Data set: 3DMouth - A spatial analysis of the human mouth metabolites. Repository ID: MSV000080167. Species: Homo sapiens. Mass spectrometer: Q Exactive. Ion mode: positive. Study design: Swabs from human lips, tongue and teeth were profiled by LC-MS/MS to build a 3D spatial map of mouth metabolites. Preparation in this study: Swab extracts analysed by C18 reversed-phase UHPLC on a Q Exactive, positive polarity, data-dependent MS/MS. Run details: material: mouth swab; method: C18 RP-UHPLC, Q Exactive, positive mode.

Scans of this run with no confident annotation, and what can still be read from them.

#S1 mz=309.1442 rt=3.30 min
89.0602 | 6% C4H9O2+
92.0499 | 12% C6H6N+
101.0601 | 11% C5H9O2+
103.0757 | 5% C5H11O2+
108.0447 | 33% C6H6NO+
149.0709 | 18% C8H9N2O+
155.0696 | 12%
156.0113 | 66%
156.0767 | 100%
173.0805 | 7%
175.0502 | 20% C9H7N2O2+
193.0608 | 13% C9H9N2O3+
193.0970 | 7% C10H13N2O2+
205.1018 | 6%
218.0228 | 14%
236.0334 | 9%
245.1031 | 20%
251.1024 | 29% C12H15N2O4+ (C3H6O lost)
-> Ion C15H21N2O5+, likely [M+H]+ of C15H20N2O5; structure open. This scan alone may not settle the call.

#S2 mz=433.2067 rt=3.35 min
83.0497 | 8% C5H7O+
111.0443 | 16% C6H7O2+
127.0755 | 5% C7H11O2+
155.0702 | 100%
156.0736 | 10%
173.0808 | 21%
217.1070 | 16% C10H17O5+
389.1805 | 7% C18H29O9+ (C2H4O lost)
433.2066 | 27% C20H33O10+ (precursor)
-> Tentatively 1,4,7,14,17,20-hexaoxacyclohexacosane-8,13,21,26-tetrone, O=C1CCCCC(=O)OCCOCCOC(=O)CCCCC(=O)OCCOCCO1 (C20H32O10, [M+H]+).
Ranked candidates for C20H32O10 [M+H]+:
1,4,7,14,17,20-hexaoxacyclohexacosane-8,13,21,26-tetrone, O=C1CCCCC(=O)OCCOCCOC(=O)CCCCC(=O)OCCOCCO1: 0.67
other: 0.33

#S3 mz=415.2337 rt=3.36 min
83.0861 | 6% C6H11+
108.0684 | 4%
123.0918 | 100% C7H11N2+
124.0953 | 8%
149.0709 | 26% C8H9N2O+
167.0814 | 64% C8H11N2O2+
168.0850 | 6%
315.1448 | 41% C16H19N4O3+
316.1479 | 9%
-> Tentative composition C22H31N4O4+.
